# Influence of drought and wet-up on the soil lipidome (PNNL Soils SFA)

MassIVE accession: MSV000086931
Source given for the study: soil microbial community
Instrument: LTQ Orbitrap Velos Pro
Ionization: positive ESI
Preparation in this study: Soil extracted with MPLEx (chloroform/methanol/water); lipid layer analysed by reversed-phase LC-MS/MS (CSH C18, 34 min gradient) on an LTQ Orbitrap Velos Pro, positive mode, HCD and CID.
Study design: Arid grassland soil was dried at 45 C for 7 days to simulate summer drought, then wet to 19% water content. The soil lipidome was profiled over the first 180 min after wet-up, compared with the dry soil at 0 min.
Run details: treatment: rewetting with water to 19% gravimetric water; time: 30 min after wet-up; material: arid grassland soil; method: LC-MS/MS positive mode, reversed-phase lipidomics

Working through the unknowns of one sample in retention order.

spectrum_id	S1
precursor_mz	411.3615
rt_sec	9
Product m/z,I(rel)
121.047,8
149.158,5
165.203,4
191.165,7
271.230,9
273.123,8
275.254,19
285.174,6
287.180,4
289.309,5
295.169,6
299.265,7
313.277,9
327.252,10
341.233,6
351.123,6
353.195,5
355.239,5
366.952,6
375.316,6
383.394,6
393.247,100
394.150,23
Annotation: Best ion formula, uncertain: C29H47O+. A better scan would help confirm this. Much of the strong signal is not assigned to this ion.

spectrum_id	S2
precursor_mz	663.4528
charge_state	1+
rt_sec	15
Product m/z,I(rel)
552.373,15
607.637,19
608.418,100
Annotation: Composition C42H64O4P+; not identified further. A better scan would help confirm this.

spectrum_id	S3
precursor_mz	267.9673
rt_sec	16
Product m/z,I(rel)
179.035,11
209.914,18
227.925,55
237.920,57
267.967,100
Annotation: Likely inorganic or metal-containing ion.

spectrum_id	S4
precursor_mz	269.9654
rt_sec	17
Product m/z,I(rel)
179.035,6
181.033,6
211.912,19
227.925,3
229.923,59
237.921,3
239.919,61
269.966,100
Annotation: Likely inorganic or metal-containing ion.

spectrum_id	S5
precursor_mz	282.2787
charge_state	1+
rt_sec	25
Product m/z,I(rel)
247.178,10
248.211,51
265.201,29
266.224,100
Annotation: Best ion formula, uncertain: C18H36NO+. Much of the strong signal is not assigned to this ion.

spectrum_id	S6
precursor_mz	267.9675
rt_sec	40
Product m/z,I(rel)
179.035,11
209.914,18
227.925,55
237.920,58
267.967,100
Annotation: Likely inorganic or metal-containing ion.

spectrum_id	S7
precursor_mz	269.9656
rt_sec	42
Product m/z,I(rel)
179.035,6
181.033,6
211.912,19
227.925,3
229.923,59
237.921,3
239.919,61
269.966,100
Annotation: Likely inorganic or metal-containing ion.

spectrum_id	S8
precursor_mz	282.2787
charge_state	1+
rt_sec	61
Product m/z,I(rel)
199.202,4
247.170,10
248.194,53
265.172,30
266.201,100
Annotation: Best ion formula, uncertain: C18H36NO+. A better scan would help confirm this. Much of the strong signal is not assigned to this ion.

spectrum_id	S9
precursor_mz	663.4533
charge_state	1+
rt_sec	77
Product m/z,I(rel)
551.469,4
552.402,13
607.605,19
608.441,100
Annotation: Composition C42H64O4P+; not identified further. A better scan would help confirm this.

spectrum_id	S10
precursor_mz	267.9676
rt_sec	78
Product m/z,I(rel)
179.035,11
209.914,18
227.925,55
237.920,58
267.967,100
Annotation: Likely inorganic or metal-containing ion.

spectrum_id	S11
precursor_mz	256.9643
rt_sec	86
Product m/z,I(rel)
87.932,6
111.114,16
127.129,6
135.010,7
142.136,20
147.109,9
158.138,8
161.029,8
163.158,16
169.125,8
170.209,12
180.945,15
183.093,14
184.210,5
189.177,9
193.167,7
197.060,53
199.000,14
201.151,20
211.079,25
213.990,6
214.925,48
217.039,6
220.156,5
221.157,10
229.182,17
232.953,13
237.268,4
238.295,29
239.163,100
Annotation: Likely inorganic or metal-containing ion. A better scan would help confirm this.

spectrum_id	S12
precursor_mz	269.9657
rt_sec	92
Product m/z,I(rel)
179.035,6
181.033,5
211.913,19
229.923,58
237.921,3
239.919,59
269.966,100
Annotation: Likely inorganic or metal-containing ion.

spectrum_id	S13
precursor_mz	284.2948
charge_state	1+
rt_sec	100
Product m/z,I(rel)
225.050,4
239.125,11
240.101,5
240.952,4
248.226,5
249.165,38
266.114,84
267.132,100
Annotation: Best ion formula, uncertain: C18H38NO+. A better scan would help confirm this. Much of the strong signal is not assigned to this ion.

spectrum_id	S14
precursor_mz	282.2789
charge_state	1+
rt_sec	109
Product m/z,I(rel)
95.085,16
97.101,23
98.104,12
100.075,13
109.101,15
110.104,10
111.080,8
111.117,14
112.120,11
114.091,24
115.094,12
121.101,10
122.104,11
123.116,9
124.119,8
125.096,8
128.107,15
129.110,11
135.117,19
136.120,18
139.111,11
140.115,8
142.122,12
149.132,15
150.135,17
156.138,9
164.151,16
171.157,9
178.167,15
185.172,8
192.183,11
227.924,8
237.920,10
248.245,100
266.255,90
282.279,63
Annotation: Composition C18H36NO+; not identified further. Much of the strong signal is not assigned to this ion.

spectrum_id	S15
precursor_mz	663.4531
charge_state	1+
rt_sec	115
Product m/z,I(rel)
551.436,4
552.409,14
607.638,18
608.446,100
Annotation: Composition C42H64O4P+; not identified further. A better scan would help confirm this. Much of the strong signal is not assigned to this ion.

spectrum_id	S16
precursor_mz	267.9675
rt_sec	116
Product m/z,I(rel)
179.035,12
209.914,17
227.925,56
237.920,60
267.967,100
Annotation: Likely inorganic or metal-containing ion.
